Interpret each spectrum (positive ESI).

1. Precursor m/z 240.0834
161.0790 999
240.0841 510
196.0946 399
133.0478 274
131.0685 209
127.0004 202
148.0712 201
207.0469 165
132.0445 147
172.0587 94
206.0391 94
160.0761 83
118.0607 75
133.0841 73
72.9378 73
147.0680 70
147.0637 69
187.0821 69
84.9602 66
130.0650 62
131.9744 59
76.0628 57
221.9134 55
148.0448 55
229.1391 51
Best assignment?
Composition C9H15NNaO5+; not identified further. This ion alone may not settle the call. Retention time: 473 s.

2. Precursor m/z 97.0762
97.0764 999 C5H9N2+ precursor
69.0453 155 C3H5N2+ (loss of C2H4)
56.0501 133 C3H6N+ (loss of C2H3N)
70.0657 36 C4H8N+ (loss of HCN)
70.0293 25
80.0136 21
80.0501 14 C5H6N+ (loss of NH3)
82.0530 10
70.0406 8
54.0345 8 C3H4N+ (loss of C2H5N)
61.8981 6
Identity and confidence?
Composition C5H9N2+; not identified further. A better scan would help confirm this. Estimated probability 0.90. Retention time: 480 s.

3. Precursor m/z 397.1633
137.0597 999 C8H9O2+
273.1118 696
397.1645 288 C23H25O6+ precursor
213.0909 263 C14H13O2+
198.0674 249 C13H10O2+•
91.0547 246 C7H7+
354.1459 203 C21H22O5+•
122.0363 194 C7H6O2+•
199.0751 179 C13H11O2+
243.1015 171 C15H15O3+
161.0596 158 C10H9O2+
182.0725 149 C13H10O+•
128.0622 148 C10H8+•
307.0956 141
153.0698 139 C12H9+
129.0702 136 C10H9+
151.0753 136 C9H11O2+
185.0959 135 C13H13O+
225.0915 129 C15H13O2+
165.0699 128 C13H9+
169.0645 125 C12H9O+
231.0803 117 C17H11O+
379.1537 116 C23H23O5+ (loss of H2O)
141.0697 114 C11H9+
291.1014 111 C19H15O3+
351.1225 108 C21H19O5+ (loss of C2H6O)
245.0960 107 C18H13O+
215.1068 102 C14H15O2+
255.1012 102
321.1116 96
277.0858 93 C18H13O3+
152.0621 91
94.0418 91
197.0963 90 C14H13O+
211.0752 90 C14H11O2+
261.0910 90 C18H13O2+
Annotation?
Best ion formula, uncertain: C23H25O6+. Estimated probability 0.60. Retention time: 485 s.

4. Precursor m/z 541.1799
234.0980 999
76.0221 825 C2H6NS+
69.0705 729 C5H9+
179.0483 471
192.1417 425 C9H22NOS+
199.0712 348 C8H11N2O4+
84.0449 319 C4H6NO+
58.9957 306 C2H3S+
162.0219 276 C5H8NO3S+
292.0854 246 C11H18NO6S+
170.0998 245 C9H16NS+
116.0168 243 C4H6NOS+
153.0657 189 C7H9N2O2+
220.1048 185
107.0609 170 C6H7N2+
219.1017 164 C13H15O3+
145.0608 159 C5H9N2O3+
395.1122 148 C18H23N2O4S2+
55.0548 140 C4H7+
99.0557 125 C4H7N2O+
233.0589 123
128.1435 114 C8H18N+
228.0872 100
308.0908 91 C10H18N3O6S+
83.0610 84 C4H7N2+
144.0116 81 C5H6NO2S+
130.0499 80 C5H8NO3+
114.0375 80 C5H8NS+
117.9781 80
142.0321 76 C6H8NOS+
331.1144 74 C14H23N2O3S2+
187.0537 72 C7H11N2O2S+
170.0271 67 C7H8NO2S+
174.0672 65 C9H8N3O+
181.0606 64 C8H9N2O3+
80.0501 58 C5H6N+
Identity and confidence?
Likely formula C20H36N4O7S3 ([M+H]+, ion C20H37N4O7S3+). Likely class: Carboxylic acids and derivatives. Estimated probability 0.77. Retention time: 487 s.

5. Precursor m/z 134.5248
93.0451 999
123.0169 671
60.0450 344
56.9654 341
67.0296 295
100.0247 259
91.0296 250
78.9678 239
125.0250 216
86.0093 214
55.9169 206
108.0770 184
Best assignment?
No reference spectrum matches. Formula: undetermined. Retention time: 497 s.

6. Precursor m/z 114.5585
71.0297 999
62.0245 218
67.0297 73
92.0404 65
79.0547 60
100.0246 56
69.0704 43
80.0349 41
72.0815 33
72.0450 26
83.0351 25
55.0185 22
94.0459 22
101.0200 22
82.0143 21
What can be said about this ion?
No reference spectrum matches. Formula: undetermined. Retention time: 501 s.

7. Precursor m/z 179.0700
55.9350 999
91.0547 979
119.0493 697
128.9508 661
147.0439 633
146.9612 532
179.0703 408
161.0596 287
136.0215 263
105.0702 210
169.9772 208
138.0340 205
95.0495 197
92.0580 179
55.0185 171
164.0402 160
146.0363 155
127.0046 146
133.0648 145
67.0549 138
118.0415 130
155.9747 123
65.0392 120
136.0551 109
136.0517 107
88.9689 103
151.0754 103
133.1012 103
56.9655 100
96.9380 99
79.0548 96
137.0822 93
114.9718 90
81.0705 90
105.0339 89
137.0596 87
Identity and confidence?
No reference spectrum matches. Formula: undetermined. Precursor loses H2O to 161.0596, CH4O to 147.0439, C2H4O2 to 119.0493, C2H2O3 to 105.0702. Small ions: 105.0702 C8H9+, 95.0495 C6H7O+, 91.0547 C7H7+, 81.0705 C6H9+, 79.0548 C6H7+, 67.0549 C5H7+, 65.0392 C5H5+, 55.0185 C3H3O+. Often a marker: 91.0547 (benzyl or tropylium); isomers are possible. Retention time: 507 s.

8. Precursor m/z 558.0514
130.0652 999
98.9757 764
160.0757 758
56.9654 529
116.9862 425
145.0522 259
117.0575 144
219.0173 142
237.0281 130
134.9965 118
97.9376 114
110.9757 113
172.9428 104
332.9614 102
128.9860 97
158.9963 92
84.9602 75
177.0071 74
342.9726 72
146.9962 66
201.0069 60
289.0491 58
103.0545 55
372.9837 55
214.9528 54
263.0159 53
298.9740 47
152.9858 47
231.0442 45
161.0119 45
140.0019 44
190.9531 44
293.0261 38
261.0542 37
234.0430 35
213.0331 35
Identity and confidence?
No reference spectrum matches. Formula: undetermined. Small ions: 130.0652 C9H8N+, 103.0545 C8H7+. Often a marker: 130.0652 (indole methylene); isomers are possible. Retention time: 515 s.

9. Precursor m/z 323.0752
207.0650 999 C11H11O4+
91.0547 731 C7H7+
175.0389 564 C10H7O3+
119.0493 552 C8H7O+
147.0440 392 C9H7O2+
65.0392 77 C5H5+
132.0206 67
149.0232 55 C8H5O3+
89.0390 47 C7H5+
157.0395 44
179.0700 40 C10H11O3+
135.0441 34
164.0467 28
118.0415 27
129.0335 21
Which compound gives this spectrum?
Likely formula C15H14O8 ([M+H]+, ion C15H15O8+). Likely class: Cinnamic acids and derivatives. Estimated probability 0.84. Retention time: 519 s.

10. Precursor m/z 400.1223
207.0650 999 C11H11O4+
91.0547 526 C7H7+
175.0389 423 C10H7O3+
119.0493 396 C8H7O+
147.0440 274 C9H7O2+
60.0450 101 C2H6NO+
149.0233 54 C8H5O3+
132.0205 46
65.0392 43 C5H5+
179.0702 42 C10H11O3+
89.0390 40
157.0396 39
135.0439 26
129.0337 22
136.0519 22
What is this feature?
Likely formula C17H21NO10 ([M+H]+, ion C17H22NO10+). Estimated probability 0.86. Retention time: 524 s.

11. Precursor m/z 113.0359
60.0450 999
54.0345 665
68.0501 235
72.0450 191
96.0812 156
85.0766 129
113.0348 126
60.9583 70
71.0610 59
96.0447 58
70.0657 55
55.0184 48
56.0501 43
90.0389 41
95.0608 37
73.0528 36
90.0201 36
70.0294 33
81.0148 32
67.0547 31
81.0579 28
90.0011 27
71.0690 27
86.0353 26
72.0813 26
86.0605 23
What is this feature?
Likely formula C4H4N2O2 ([M+H]+, ion C4H5N2O2+). Much of the strong signal is not assigned to this ion. Retention time: 531 s.

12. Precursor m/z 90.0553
72.0450 999 C3H6NO+ (loss of H2O)
90.0555 281 C3H8NO2+ precursor
72.0815 258
73.0290 178 C3H5O2+ (loss of NH3)
55.0186 96 C3H3O+ (loss of H2O + NH3)
73.0483 89
55.0627 47
What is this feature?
Likely formula C3H7NO2 ([M+H]+, ion C3H8NO2+). Estimated probability 0.73. Retention time: 544 s.
Ranked candidates for C3H7NO2 [M+H]+: Alanine, CC(N)C(=O)O: 10% | 1-amino-1-hydroxypropan-2-one, CC(=O)C(N)O: 6% | Lactamide, CC(O)C(N)=O: 3% | other: 81%

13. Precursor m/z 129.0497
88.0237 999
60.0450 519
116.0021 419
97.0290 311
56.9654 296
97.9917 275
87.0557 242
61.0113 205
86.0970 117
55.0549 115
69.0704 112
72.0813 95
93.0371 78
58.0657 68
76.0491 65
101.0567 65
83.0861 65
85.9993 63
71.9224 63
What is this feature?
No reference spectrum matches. Formula: undetermined. Small ions: 69.0704 C5H9+, 60.0450 C2H6NO+, 55.0549 C4H7+. Retention time: 545 s.

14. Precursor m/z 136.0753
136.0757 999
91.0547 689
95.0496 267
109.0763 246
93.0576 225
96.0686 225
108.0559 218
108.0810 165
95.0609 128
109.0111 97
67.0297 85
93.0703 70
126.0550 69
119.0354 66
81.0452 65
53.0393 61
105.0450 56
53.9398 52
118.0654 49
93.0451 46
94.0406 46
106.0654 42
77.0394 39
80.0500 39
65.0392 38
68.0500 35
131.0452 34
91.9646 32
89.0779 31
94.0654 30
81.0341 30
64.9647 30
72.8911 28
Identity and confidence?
Composition C8H10NO+; not identified further. May be an in-source fragment. Retention time: 551 s.

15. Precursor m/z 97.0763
97.0765 999 C5H9N2+ precursor
56.0501 146 C3H6N+ (loss of C2H3N)
69.0453 110 C3H5N2+ (loss of C2H4)
70.0657 33 C4H8N+ (loss of HCN)
80.0137 23
70.0294 20
80.0499 14 C5H6N+ (loss of NH3)
55.0548 9 C4H7+ (loss of CH2N2)
82.0531 7
53.0772 6
What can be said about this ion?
Best ion formula, uncertain: C5H9N2+. May be an in-source fragment. Estimated probability 0.89. Retention time: 552 s.

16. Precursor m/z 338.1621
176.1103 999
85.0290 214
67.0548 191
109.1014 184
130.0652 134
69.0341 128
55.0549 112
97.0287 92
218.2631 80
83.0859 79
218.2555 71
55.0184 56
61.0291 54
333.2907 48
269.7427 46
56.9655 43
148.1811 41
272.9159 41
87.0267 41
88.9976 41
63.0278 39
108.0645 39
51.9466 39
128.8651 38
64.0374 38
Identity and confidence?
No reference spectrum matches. Ranked ion formulas (unconfirmed): C14H28NO6S+ (score 0.77, explains 72%). The first would be C14H27NO6S as [M+H]+. Assuming C14H28NO6S+: peaks explained: 176.1103 C8H18NOS+, 130.0652 C9H8N+, 109.1014 C8H13+, 97.0287 C5H5O2+, 87.0267 C4H7S+, 85.0290 C4H5O2+, 83.0859 C6H11+, 69.0341 C4H5O+, 67.0548 C5H7+, 61.0291 C2H5O2+, 55.0549 C4H7+, 55.0184 C3H3O+. Precursor loses C6H10O5 to 176.1103. Retention time: 558 s.

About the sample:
Source: Arabidopsis thaliana
Acquired on: Q Exactive
Study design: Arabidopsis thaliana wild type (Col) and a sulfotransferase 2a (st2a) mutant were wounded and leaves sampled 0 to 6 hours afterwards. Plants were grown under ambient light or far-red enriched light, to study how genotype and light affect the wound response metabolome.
This injection: extract: methanol-water (1:1); time: 0 h after wounding; material: leaves; treatment: wounding; method: C18 reverse phase, positive ESI, Q Exactive; setting: ambient light; genotype: wild type (Col)
Project: Athaliana WT mutant 0-6h positive mode
